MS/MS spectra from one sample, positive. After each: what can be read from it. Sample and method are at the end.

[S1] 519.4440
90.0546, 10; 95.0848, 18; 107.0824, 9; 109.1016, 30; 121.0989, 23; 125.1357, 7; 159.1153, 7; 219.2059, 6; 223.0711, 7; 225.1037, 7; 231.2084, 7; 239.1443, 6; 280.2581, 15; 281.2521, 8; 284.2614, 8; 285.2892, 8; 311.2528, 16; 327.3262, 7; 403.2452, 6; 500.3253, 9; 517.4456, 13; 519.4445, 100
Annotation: By mass alone: 109.1016 C8H13+, 90.0546 C3H8NO2+. tR 576 s.

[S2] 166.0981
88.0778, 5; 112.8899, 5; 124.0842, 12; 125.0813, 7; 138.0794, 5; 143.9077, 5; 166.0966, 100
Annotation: Tentative composition C8H12N3O+. This scan alone may not settle the call. tR 575 s.

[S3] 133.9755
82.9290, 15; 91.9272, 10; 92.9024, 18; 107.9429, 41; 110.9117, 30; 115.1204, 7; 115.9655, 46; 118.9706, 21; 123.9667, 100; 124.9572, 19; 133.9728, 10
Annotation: Likely inorganic or metal-containing ion. This scan alone may not settle the call. tR 598 s.

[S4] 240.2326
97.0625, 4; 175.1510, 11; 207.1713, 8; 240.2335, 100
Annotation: Tentative composition C15H30NO+. This scan alone may not settle the call. tR 577 s.

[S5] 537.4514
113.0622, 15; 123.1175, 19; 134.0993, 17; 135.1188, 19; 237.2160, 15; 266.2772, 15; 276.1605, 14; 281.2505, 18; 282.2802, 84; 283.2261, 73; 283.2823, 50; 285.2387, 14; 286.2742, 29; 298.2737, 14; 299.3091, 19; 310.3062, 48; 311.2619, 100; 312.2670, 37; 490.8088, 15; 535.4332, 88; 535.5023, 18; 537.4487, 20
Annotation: By mass alone: 123.1175 C9H15+. tR 579 s.

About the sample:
Source: Homo sapiens
Mass spectrometer: maXis
Preparation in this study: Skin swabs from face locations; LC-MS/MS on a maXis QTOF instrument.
Material: facial skin swab
Time: day 14, 0 hours after use
Treatment: Colgate facial cleanser
Title: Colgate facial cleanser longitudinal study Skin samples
Keywords: Facial cleanser, skin, temporal
